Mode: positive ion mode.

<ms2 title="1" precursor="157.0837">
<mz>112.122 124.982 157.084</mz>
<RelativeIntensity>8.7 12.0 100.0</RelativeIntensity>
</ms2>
Best ion formula, uncertain: C6H14NaO3+. A better scan would help confirm this. Observed at 252 s.

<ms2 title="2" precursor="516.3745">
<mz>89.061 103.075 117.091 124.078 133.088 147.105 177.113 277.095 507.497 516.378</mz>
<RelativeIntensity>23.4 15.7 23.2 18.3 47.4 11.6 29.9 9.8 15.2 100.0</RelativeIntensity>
<annotation>"C4H9O2+" "C5H11O2+" "C6H13O2+" "" "" "" "C8H17O4+" "" "" "precursor"</annotation>
</ms2>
Best ion formula, uncertain: C24H54NO10+. The call may need more than this one scan. Estimated probability 0.52. Observed at 254 s.

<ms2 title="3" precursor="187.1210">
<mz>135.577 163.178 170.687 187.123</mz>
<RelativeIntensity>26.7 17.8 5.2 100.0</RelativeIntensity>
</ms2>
Composition C10H16N2Na+; not identified further. Another ion of the same compound would help confirm this. Observed at 256 s.

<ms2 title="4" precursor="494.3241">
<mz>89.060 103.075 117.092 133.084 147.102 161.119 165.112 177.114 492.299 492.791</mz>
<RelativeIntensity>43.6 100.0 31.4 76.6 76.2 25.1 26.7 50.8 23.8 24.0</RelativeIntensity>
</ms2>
By mass alone: 89.060 C4H9O2+. Ranked ion formulas (unconfirmed): C24H49NO7P+ (83% of fragment height). Observed at 258 s.

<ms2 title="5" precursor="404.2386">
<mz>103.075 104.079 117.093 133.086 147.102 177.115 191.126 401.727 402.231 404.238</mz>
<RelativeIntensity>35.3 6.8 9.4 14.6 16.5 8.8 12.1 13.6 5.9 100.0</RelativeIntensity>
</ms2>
By mass alone: 117.093 C6H13O2+. Observed at 263 s.

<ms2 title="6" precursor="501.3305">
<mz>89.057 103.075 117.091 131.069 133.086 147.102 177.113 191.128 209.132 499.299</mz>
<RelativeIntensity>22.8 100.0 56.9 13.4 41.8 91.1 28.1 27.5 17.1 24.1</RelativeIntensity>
<annotation>"" "C5H11O2+" "C6H13O2+" "C6H11O3+" "C6H13O3+" "C7H15O3+" "C8H17O4+" "C9H19O4+" "C16H17+" ""</annotation>
</ms2>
Best ion formula, uncertain: C23H49O11+. Estimated probability 0.68. Observed at 268 s.

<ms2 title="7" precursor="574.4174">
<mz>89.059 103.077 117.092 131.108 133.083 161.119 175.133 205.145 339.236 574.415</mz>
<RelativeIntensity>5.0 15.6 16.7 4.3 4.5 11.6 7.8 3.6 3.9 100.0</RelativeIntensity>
<annotation>"C4H9O2+" "C5H11O2+" "C6H13O2+" "C7H15O2+" "" "" "C9H19O3+" "C10H21O4+" "C16H35O7+" "precursor"</annotation>
</ms2>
Best ion formula, uncertain: C27H60NO11+. The call may need more than this one scan. Estimated probability 0.61. Observed at 274 s.

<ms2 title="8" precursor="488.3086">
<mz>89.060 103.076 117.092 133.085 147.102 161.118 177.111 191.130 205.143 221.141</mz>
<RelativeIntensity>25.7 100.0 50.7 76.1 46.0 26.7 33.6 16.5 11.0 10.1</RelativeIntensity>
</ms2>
By mass alone: 89.060 C4H9O2+. Observed at 278 s.

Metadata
Source: Homo sapiens
Acquired on: maXis
Method: C18 reverse phase, ESI positive, maXis
Extract: ethanol-water 1:1
Clinical group: healthy
Material: facial skin swab
Study: Shiseido skin samples
MassIVE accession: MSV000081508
